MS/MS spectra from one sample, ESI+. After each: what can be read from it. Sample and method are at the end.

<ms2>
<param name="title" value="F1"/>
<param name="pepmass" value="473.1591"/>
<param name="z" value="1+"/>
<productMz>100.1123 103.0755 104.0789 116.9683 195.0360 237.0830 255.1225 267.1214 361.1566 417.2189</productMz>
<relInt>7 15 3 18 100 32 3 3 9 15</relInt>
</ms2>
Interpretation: Low-mass fragments fit 103.0755 C5H11O2+, 100.1123 C6H14N+. Tentative formulas, best first: C20H29N2O9S+, score 0.09. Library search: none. Retention 79.0 min.

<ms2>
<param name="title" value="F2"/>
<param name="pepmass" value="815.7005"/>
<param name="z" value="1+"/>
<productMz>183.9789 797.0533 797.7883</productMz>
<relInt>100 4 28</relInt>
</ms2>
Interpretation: Ion formula probably C47H96N2O6P+. Retention 79.4 min.

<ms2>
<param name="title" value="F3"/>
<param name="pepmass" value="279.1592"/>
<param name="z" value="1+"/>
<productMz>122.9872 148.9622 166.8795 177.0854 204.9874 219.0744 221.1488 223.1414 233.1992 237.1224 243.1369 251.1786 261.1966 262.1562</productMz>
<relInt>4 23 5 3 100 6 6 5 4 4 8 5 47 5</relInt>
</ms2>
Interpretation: The ion is C16H23O4+. A better scan would help confirm this. Much of the strong signal is not assigned to this ion. Retention 78.8 min.

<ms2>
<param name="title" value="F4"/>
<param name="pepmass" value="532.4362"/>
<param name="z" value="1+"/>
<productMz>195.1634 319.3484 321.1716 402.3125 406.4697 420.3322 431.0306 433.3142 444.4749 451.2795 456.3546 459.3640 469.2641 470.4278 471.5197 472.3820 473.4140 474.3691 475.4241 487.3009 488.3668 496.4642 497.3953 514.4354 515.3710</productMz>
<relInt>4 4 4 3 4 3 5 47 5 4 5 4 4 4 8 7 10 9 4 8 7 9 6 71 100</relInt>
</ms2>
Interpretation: Ion formula probably C33H58NO4+. A better scan would help confirm this. Much of the strong signal is not assigned to this ion. Retention 78.7 min.

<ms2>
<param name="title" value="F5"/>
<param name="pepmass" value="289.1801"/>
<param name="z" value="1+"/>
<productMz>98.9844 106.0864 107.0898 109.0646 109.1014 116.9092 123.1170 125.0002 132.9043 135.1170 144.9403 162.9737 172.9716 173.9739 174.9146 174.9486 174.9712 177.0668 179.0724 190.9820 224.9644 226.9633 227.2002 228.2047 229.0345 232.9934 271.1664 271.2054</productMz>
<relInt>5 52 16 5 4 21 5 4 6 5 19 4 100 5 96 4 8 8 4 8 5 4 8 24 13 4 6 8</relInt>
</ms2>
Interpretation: Low-mass fragments fit 135.1170 C10H15+. No confident formula. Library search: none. Retention 79.4 min.

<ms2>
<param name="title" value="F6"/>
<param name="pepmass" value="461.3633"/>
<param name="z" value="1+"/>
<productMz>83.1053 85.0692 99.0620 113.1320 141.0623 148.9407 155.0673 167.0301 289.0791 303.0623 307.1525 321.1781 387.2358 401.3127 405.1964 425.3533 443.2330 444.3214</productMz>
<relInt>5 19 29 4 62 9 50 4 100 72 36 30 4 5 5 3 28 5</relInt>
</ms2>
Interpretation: The ion is C29H49O4+. A better scan would help confirm this. Much of the strong signal is not assigned to this ion. Retention 79.3 min.

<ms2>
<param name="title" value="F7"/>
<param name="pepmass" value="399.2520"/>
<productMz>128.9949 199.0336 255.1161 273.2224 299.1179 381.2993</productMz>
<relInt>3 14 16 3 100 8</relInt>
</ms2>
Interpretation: The ion is C18H40O7P+. A better scan would help confirm this. Much of the strong signal is not assigned to this ion. Retention 79.6 min.

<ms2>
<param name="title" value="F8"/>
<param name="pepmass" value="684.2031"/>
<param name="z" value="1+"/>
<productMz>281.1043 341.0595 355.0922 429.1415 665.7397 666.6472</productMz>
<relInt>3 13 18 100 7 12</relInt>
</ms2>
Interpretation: Likely siloxane background ion. A better scan would help confirm this. Estimated probability 0.93. Retention 79.5 min.

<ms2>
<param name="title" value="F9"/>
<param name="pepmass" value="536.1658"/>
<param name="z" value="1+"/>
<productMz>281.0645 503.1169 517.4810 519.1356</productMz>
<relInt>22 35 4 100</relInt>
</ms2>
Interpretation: Likely siloxane background ion. A better scan would help confirm this. Estimated probability 0.93. Retention 79.2 min.

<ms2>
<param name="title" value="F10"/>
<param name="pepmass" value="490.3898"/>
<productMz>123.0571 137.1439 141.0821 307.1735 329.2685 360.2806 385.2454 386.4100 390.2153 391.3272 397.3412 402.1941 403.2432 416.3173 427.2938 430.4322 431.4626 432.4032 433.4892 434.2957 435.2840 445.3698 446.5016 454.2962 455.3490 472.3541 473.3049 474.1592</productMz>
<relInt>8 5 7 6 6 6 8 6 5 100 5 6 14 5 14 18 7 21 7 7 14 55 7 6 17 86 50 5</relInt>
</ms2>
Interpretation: Ion formula probably C30H52NO4+. Retention 78.7 min.

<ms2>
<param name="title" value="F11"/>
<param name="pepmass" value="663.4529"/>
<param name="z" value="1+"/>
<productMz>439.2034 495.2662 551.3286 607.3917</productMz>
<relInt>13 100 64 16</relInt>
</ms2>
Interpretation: [M+H]+ of C42H63O4P, probably Tris(2,4-di-tert-butylphenyl)phosphate, CC(C)(C)c1ccc(OP(=O)(Oc2ccc(C(C)(C)C)cc2C(C)(C)C)Oc2ccc(C(C)(C)C)cc2C(C)(C)C)c(C(C)(C)C)c1. Likely class: Organic phosphoric acids and derivatives. Estimated probability 0.80. Retention 78.8 min.
Ranked candidates for C42H63O4P [M+H]+: Tris(2,4-di-tert-butylphenyl)phosphate, CC(C)(C)c1ccc(OP(=O)(Oc2ccc(C(C)(C)C)cc2C(C)(C)C)Oc2ccc(C(C)(C)C)cc2C(C)(C)C)c(C(C)(C)C)c1 (80%); tris(3,5-ditert-butylphenyl) phosphate, CC(C)(C)c1cc(OP(=O)(Oc2cc(C(C)(C)C)cc(C(C)(C)C)c2)Oc2cc(C(C)(C)C)cc(C(C)(C)C)c2)cc(C(C)(C)C)c1 (4%); none of these (16%)
Peak assignments: 439.2034 = C26H32O4P+; 495.2662 = C30H40O4P+ (loss of C12H24); 551.3286 = C34H48O4P+ (loss of C8H16); 607.3917 = C38H56O4P+ (loss of C4H8)

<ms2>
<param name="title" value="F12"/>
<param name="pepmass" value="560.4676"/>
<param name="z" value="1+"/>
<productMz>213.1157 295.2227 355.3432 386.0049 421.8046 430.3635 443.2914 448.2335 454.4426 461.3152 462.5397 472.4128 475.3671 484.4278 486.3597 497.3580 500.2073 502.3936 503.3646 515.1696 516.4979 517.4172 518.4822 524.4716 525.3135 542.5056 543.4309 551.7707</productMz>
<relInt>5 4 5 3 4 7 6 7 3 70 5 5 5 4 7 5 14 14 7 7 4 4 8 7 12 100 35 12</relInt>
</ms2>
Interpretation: The ion is C35H62NO4+. A better scan would help confirm this. Much of the strong signal is not assigned to this ion. Retention 79.5 min.

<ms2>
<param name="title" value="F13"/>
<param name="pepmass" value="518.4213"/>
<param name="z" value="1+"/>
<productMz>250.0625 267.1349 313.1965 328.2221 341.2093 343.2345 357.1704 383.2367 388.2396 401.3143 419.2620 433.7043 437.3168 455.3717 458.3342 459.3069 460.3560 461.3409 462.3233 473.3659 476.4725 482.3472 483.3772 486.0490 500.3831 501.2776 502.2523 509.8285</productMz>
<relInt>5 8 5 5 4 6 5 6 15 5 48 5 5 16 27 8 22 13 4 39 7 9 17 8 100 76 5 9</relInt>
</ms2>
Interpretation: Ion formula probably C32H56NO4+. A better scan would help confirm this. Retention 79.1 min.

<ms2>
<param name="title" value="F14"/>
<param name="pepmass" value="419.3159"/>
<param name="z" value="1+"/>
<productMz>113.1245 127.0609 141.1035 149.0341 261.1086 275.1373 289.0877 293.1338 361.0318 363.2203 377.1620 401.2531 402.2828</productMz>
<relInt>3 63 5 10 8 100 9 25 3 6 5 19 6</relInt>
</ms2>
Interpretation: Ion formula probably C26H43O4+. A better scan would help confirm this. Much of the strong signal is not assigned to this ion. Retention 79.1 min.

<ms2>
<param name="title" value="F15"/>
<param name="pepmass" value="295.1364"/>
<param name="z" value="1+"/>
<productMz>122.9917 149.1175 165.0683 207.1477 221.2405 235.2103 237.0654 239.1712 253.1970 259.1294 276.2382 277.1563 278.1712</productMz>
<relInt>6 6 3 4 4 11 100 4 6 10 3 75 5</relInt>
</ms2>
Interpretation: Likely siloxane background ion. A better scan would help confirm this. Estimated probability 0.93. Retention 78.6 min.

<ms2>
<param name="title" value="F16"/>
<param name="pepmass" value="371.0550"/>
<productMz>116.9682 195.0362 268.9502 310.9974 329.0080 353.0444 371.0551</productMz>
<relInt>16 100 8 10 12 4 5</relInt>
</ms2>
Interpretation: Likely metal adduct ion. Estimated probability 0.78. Retention 79.5 min.

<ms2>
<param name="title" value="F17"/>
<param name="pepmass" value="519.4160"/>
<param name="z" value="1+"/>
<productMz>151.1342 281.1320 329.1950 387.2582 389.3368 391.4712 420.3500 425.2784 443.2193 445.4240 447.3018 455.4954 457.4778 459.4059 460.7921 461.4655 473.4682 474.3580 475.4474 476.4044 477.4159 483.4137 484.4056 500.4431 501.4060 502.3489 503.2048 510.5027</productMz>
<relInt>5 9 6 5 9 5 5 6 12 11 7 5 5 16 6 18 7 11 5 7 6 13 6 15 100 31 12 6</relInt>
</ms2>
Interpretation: Ion formula probably C31H55N2O4+. Estimated probability 0.62. Retention 78.8 min.
Peak assignments: 389.3368 = C21H45N2O4+ (loss of C10H10); 459.4059 = C30H53NO2+•; 474.3580 = C29H48NO4+ (loss of C2H7N); 501.4060 = C31H53N2O3+ (loss of H2O)

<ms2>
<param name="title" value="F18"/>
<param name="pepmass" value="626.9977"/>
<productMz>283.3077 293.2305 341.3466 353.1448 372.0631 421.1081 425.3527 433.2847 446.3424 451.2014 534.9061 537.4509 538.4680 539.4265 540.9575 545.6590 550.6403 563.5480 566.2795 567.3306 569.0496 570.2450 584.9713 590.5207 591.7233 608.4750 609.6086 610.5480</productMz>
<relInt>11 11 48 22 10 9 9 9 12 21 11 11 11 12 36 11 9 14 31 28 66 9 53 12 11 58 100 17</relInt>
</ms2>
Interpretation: Likely inorganic or metal-containing ion. A better scan would help confirm this. Estimated probability 0.78. Retention 79.5 min.

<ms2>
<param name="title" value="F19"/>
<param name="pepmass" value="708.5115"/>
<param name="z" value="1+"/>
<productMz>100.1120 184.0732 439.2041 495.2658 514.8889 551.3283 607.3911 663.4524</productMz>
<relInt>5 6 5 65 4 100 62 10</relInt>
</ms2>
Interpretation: Low-mass fragments fit 100.1120 C6H14N+. Tentative formulas, best first: C44H71NO4P+, score 0.16. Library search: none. Retention 79.3 min.

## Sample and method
Source: Mus musculus
Acquired on: LTQ Orbitrap Velos Pro
Preparation in this study: Lung homogenized in ammonium bicarbonate; MPLEx chloroform/methanol extraction, lipid (organic) phase analysed by LC-MS/MS on LTQ Orbitrap Velos Pro, positive mode.
Sample metadata: time: 7 days; treatment: mock inoculation (PBS); method: lipidomics LC-MS/MS positive mode, LTQ Orbitrap Velos Pro; material: lung
Dataset: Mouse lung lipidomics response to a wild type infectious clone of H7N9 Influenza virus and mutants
